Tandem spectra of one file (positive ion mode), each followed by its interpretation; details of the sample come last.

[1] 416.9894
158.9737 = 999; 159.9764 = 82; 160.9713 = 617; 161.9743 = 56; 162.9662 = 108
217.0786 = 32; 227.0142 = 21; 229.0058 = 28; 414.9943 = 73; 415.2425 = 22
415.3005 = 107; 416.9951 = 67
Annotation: Reads as inorganic or metal-containing ion. (p = 0.80). Elutes at 5.6 min.

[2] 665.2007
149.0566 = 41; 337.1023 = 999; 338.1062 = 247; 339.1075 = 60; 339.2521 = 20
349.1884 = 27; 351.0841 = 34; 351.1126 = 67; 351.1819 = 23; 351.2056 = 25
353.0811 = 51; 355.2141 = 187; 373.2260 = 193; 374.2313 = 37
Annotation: Ranked ion formulas (unconfirmed): C26H37N2O18+, score 0.14. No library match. Elutes at 6.1 min.

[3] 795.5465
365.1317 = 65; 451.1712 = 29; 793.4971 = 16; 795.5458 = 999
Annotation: Best ion formula, uncertain: C39H80NaO14+. Another ion of the same compound would help confirm this. Elutes at 6.6 min.

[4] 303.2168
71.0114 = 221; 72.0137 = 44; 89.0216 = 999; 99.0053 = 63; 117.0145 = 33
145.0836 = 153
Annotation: [M+H]+ of C16H30O5; best candidate, uncertain: dibutyl 2-butoxybutanedioate, CCCCOC(=O)CC(OCCCC)C(=O)OCCCC. (p = 0.59). Elutes at 7.5 min.
Fragment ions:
  m/z 71.0114 C3H3O2+
  m/z 89.0216 C3H5O3+
Chance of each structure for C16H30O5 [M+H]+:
  dibutyl 2-butoxybutanedioate, CCCCOC(=O)CC(OCCCC)C(=O)OCCCC, p=59%
  bis(2-methylpropyl) 2-(2-methylpropoxy)butanedioate, CC(C)COC(=O)CC(OCC(C)C)C(=O)OCC(C)C, p=9%
  not listed, p=32%

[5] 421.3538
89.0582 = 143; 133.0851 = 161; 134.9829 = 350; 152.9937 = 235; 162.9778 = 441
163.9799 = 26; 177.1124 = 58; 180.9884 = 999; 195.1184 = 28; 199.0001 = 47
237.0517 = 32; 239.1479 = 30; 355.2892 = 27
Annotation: Best ion formula, uncertain: C23H49O6+. Some main peaks are unassigned, so the spectrum may be mixed. Elutes at 7.5 min.

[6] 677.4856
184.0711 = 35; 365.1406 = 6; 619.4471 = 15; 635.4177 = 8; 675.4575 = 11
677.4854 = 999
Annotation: Best ion formula, uncertain: C35H70N2O8P+. This scan alone may not settle the call. Elutes at 7.5 min.

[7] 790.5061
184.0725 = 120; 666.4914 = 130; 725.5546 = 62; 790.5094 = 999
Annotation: Best ion formula, uncertain: C44H73NO9P+. Elutes at 9.1 min.

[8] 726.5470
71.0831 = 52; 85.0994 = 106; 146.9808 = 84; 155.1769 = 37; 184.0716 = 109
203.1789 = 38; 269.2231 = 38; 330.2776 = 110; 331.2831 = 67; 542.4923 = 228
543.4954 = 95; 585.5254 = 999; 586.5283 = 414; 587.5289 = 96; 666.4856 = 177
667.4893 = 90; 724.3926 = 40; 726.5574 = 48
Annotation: Best ion formula, uncertain: C39H78NNaO7P+. Another ion of the same compound would help confirm this. (p = 0.54). Elutes at 9.3 min.
Fragment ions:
  m/z 146.9808 C2H5NaO4P+
  m/z 331.2831 C19H39O4+
  m/z 585.5254 C37H70NaO3+
  m/z 666.4856 C36H70NNaO6P+ loss of C3H8O

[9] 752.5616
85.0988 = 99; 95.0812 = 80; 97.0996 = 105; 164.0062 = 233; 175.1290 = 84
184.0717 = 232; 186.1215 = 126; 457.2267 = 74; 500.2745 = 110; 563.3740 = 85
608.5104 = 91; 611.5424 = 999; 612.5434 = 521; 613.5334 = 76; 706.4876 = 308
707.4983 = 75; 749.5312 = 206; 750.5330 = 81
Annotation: Best ion formula, uncertain: C43H79NO7P+. (p = 0.89). Elutes at 9.5 min.
Fragment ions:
  m/z 97.0996 C7H13+
  m/z 184.0717 C5H15NO4P+
  m/z 500.2745 C25H43NO7P+
  m/z 611.5424 C41H71O3+
  m/z 612.5434 C37H75NO3P+
  m/z 613.5334 C37H74O4P+
  m/z 707.4983 C41H72O7P+ loss of C2H7N

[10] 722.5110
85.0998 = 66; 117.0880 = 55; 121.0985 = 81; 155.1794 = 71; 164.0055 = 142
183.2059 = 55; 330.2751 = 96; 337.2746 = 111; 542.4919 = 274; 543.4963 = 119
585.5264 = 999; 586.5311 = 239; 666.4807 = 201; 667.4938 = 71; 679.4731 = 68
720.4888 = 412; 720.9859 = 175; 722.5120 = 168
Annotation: Low-mass fragments fit 155.1794 C11H23+, 85.0998 C6H13+. No formula scored well. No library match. Elutes at 9.5 min.

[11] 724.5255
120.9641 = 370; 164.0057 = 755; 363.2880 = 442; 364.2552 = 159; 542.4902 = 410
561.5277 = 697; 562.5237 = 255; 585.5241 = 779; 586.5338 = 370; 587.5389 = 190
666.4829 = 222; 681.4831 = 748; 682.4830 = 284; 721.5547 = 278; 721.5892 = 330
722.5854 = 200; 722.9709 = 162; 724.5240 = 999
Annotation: Likely the lipid PE O-34:2 (C39H76NO7P, [M+Na]+). (p = 0.77). Elutes at 10.0 min.
Fragment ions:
  m/z 585.5241 C37H70NaO3+
  m/z 586.5338 C35H73NO3P+
  m/z 587.5389 C37H72NaO3+
  m/z 681.4831 C37H71NaO7P+ loss of C2H5N
  m/z 682.4830 C36H70NNaO7P+ loss of C3H6
  m/z 724.5240 C39H76NNaO7P+ (precursor)

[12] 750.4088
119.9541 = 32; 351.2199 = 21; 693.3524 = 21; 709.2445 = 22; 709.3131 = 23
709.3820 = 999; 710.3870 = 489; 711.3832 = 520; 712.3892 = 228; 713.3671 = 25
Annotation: Ranked ion formulas (unconfirmed): C39H60NO13+, score 0.09. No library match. Elutes at 11.2 min.

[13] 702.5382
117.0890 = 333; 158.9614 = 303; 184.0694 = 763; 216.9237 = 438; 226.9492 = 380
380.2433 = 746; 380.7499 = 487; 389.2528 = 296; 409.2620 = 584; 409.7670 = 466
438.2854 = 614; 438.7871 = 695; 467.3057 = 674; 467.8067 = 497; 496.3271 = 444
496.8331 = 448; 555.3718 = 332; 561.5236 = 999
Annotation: Best ion formula, uncertain: C39H77NO7P+. This scan alone may not settle the call. Some main peaks are unassigned, so the spectrum may be mixed. Elutes at 12.1 min.

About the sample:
Organism or sample type: Homo sapiens
Instrument: maXis
Preparation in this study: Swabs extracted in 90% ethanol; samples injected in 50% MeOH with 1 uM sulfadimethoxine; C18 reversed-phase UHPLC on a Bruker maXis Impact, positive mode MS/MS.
This injection: method: C18 RP-UHPLC, positive, Bruker maXis Impact; treatment: after probiotic supplement; material: vaginal swab; clinical group: pregnant
Data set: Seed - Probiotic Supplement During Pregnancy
